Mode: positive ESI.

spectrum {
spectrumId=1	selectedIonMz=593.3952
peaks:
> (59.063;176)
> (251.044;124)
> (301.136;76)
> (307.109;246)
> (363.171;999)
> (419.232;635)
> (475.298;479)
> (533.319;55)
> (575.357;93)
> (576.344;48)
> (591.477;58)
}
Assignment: Ranked ion formulas (unconfirmed): C36H53N2O5+, score 0.12. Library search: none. RT 3.2 min.

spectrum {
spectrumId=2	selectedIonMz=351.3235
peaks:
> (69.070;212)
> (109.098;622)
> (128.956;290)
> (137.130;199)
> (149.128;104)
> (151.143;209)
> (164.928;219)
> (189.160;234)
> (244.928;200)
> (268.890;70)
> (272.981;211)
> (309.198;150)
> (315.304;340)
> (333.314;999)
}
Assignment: Probably FA 23:2, C23H42O2, as [M+H]+. RT 4.1 min.

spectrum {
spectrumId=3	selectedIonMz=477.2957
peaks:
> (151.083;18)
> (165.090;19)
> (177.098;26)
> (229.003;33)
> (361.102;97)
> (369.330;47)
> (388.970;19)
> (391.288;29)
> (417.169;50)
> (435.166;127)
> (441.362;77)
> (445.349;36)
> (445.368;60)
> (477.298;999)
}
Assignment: Ion formula C26H46KO5+; adduct and structure open. Another ion of the same compound would help confirm this. RT 4.1 min.

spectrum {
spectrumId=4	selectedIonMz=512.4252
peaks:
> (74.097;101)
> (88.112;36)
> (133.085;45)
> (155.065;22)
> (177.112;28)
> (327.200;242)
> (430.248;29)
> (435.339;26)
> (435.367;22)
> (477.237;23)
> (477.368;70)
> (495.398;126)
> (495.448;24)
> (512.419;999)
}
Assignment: Losses from the precursor: NH3 to 495.398. Low-mass fragments fit 88.112 C5H14N+, 74.097 C4H12N+. Formula: undetermined. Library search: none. RT 4.1 min.

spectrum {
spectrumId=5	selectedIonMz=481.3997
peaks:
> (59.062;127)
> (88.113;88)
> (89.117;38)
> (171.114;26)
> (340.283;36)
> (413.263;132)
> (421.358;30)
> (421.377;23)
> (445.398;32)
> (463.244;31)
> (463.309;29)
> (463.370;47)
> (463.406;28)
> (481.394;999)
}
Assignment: Losses from the precursor: C2H4O2 to 421.377. Low-mass fragments fit 88.113 C5H14N+. Formula: undetermined. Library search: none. RT 4.2 min.

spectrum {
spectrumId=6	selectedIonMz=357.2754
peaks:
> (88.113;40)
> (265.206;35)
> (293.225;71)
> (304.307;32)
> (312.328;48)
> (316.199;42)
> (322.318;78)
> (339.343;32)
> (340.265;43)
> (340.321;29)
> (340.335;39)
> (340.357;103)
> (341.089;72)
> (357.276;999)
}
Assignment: Low-mass fragments fit 88.113 C5H14N+. Formula: undetermined. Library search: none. RT 4.3 min.

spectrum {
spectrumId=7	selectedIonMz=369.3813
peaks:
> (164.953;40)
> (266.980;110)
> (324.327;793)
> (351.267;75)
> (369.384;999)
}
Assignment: Ranked ion formulas (unconfirmed): C23H49N2O+, score 0.10. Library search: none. RT 4.3 min.

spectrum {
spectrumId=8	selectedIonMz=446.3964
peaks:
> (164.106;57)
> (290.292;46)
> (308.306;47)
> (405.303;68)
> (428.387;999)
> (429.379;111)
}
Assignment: Losses from the precursor: H2O to 428.387. Ranked ion formulas (unconfirmed): C29H52NO2+, score 0.89. If right, neutral C29H51NO2, [M+H]+. If C29H52NO2+: main product ions: 428.387 C29H50NO+, 164.106 C10H14NO+. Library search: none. RT 5.1 min.

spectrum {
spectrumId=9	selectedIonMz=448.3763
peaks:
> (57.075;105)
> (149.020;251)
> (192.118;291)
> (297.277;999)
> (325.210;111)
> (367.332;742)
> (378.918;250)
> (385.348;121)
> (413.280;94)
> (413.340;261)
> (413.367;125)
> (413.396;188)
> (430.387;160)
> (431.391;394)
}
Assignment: Best ion formula, uncertain: C26H51NNaO3+. Another ion of the same compound would help confirm this. (p = 0.75). RT 5.1 min.
Peaks:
  297.277 C19H37O2+

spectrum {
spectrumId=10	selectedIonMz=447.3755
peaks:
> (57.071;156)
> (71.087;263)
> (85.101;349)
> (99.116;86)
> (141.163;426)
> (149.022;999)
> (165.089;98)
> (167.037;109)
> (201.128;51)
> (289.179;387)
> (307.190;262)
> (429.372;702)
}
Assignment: Low-mass fragments fit 141.163 C10H21+, 99.116 C7H15+, 85.101 C6H13+. Formula: undetermined. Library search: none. RT 5.4 min.

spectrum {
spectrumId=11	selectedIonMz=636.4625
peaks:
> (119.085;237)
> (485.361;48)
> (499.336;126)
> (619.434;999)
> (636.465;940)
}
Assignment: Losses from the precursor: NH3 to 619.434. Low-mass fragments fit 119.085 C9H11+. Formula: undetermined. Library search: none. RT 5.6 min.

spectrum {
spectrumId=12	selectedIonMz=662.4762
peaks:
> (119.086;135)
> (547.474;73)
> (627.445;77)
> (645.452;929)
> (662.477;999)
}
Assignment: Losses from the precursor: NH3 to 645.452. Low-mass fragments fit 119.086 C9H11+. Formula: undetermined. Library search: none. RT 5.7 min.

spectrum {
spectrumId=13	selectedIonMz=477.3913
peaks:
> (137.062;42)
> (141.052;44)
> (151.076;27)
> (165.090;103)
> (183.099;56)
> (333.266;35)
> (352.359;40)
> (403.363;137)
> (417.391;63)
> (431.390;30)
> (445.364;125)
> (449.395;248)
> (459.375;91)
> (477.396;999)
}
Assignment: Losses from the precursor: CO to 449.395, CH4O to 445.364. Formula: undetermined. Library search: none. RT 5.9 min.

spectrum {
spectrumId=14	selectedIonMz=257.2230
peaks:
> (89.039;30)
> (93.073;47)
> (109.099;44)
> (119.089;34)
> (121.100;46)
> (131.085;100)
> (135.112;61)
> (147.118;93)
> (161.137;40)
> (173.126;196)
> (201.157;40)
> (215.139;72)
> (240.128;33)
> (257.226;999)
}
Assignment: Low-mass fragments fit 135.112 C5H15N2O2+. Formula: undetermined. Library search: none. RT 6.1 min.

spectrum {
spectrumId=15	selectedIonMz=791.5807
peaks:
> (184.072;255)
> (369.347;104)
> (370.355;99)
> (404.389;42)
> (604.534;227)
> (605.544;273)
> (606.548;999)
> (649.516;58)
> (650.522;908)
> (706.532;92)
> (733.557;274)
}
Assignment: Tentatively the lipid PC O-38:7 (C46H80NO7P, [M+H]+). What was isolated is the M+1 isotope of that ion. (p = 0.56). RT 6.1 min.

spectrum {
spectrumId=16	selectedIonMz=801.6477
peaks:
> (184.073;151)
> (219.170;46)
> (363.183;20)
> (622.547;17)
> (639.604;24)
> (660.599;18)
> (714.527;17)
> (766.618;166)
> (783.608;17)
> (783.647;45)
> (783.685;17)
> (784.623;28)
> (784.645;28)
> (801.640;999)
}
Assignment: Best ion formula, uncertain: C45H90N2O7P+. (p = 0.61). RT 7.1 min.
Peaks:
  801.640 C45H90N2O7P+ (precursor)
  784.623 C45H87NO7P+ loss of NH3
  783.608 C45H86NO7P+•
  219.170 C10H23N2O3+
  184.073 C5H15NO4P+

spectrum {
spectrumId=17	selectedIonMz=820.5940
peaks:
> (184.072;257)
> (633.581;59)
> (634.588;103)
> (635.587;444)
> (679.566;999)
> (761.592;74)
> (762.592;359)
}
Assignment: Tentatively the lipid PS 38:1 (C44H84NO10P, [M+H]+). What was isolated is the M+2 isotope of that ion. (p = 0.68). RT 7.1 min.

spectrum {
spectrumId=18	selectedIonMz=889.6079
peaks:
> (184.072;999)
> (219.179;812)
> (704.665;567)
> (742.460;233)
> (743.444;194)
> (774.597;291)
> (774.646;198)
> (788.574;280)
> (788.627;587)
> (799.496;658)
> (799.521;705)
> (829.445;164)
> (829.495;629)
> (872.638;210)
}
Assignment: Tentatively the lipid PC 42:9;O (C50H82NO9P, [M+NH4]+). RT 7.2 min.

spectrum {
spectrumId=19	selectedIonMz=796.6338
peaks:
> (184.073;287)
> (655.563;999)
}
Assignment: Best ion formula, uncertain: C44H89N2NaO6P+. What was isolated is the M+1 isotope of that ion. RT 7.3 min.

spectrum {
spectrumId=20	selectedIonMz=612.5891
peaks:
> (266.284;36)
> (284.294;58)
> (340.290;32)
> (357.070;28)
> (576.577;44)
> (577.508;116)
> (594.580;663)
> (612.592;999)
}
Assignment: Losses from the precursor: H2O to 594.580. Ranked ion formulas (unconfirmed): C38H78NO4+, score 0.93. If right, neutral C38H77NO4, [M+H]+. If C38H78NO4+: peaks explained: 594.580 C38H76NO3+, 284.294 C18H38NO+, 266.284 C18H36N+. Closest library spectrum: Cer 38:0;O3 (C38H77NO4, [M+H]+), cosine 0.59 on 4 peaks; too weak to name it. RT 7.5 min.

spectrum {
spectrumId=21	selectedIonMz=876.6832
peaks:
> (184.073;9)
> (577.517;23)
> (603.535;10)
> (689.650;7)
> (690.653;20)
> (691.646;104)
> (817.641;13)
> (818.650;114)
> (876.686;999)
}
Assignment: Best ion formula, uncertain: C50H95NNaO9+. Another ion of the same compound would help confirm this. (p = 0.75). RT 8.3 min.
Peaks:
  876.686 C50H95NNaO9+ (precursor)
  817.641 C47H88NNaO8+•
  689.650 C47H86NaO+
  603.535 C39H71O4+

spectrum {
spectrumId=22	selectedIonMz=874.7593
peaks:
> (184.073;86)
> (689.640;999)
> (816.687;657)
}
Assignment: Best ion formula, uncertain: C58H100NO4+. Another ion of the same compound would help confirm this. (p = 0.67). RT 8.4 min.
Peaks:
  816.687 C54H90NO4+ loss of C4H10
  689.640 C45H85O4+

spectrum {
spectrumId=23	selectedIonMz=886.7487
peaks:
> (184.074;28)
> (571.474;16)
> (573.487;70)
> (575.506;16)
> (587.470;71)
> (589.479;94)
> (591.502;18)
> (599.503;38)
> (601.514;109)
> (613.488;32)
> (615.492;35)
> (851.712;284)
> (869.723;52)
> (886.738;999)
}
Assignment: Best ion formula, uncertain: C55H100NO7+. Likely class: Glycerolipids. (p = 0.89). RT 8.9 min.
Peaks:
  886.738 C55H100NO7+ (precursor)
  869.723 C55H97O7+ loss of NH3
  851.712 C55H95O6+ loss of H2O + NH3
  601.514 C39H69O4+
  599.503 C39H67O4+
  589.479 C37H65O5+
  575.506 C37H67O4+
  573.487 C37H65O4+
  571.474 C37H63O4+
  184.074 C9H12O4+•

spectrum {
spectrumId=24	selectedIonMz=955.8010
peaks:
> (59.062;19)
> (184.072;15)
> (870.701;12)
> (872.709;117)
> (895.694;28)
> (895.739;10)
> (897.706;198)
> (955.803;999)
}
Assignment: Best ion formula, uncertain: C59H107N2O7+. Another ion of the same compound would help confirm this. RT 9.1 min.

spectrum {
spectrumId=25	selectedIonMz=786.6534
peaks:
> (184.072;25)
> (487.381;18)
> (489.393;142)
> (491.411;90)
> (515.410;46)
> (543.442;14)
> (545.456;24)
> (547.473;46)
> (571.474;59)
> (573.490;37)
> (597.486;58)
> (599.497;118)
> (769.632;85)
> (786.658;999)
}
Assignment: Best ion formula, uncertain: C49H88NO6+. RT 9.2 min.
Peaks:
  786.658 C49H88NO6+ (precursor)
  769.632 C49H85O6+ loss of NH3
  599.497 C39H67O4+
  597.486 C39H65O4+
  573.490 C37H65O4+
  571.474 C37H63O4+
  547.473 C35H63O4+
  545.456 C35H61O4+
  543.442 C35H59O4+
  515.410 C33H55O4+
  491.411 C31H55O4+
  489.393 C31H53O4+
  184.072 C9H12O4+•

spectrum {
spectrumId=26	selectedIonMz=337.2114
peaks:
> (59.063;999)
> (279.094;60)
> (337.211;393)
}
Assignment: Best ion formula, uncertain: C18H29N2O4+. Much of the strong signal is not assigned to this ion. RT 9.4 min.

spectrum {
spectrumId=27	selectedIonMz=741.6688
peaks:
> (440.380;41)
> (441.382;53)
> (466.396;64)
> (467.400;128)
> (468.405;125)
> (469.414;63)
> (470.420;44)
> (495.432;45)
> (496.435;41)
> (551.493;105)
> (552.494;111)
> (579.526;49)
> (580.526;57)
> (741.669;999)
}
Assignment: Best ion formula, uncertain: C44H89N2O6+. Another ion of the same compound would help confirm this. (p = 0.76). RT 9.5 min.
Peaks:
  741.669 C44H89N2O6+ (precursor)
  580.526 C36H70NO4+
  552.494 C34H66NO4+
  496.435 C30H58NO4+
  470.420 C28H56NO4+
  468.405 C28H54NO4+

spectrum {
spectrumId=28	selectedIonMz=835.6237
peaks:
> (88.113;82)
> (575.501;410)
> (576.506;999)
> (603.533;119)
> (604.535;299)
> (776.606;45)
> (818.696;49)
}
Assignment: Best ion formula, uncertain: C51H88KO6+. RT 9.5 min.
Peaks:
  604.535 C41H73K+•
  603.533 C39H71O4+
  576.506 C37H68O4+•
  575.501 C37H67O4+

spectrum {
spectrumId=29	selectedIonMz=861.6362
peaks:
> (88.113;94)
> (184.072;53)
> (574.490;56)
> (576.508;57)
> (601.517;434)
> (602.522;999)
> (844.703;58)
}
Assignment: Best ion formula, uncertain: C53H90KO6+. RT 9.6 min.
Peaks:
  602.522 C39H70O4+•
  601.517 C39H69O4+

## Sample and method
Sample origin: Mus musculus
Study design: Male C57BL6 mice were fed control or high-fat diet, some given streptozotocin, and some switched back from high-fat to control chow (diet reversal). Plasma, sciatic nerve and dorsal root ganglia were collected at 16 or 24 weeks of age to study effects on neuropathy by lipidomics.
This injection: strain: C57BL/6; time: 24 weeks of age; treatment: high-fat diet; material: sciatic nerve
Data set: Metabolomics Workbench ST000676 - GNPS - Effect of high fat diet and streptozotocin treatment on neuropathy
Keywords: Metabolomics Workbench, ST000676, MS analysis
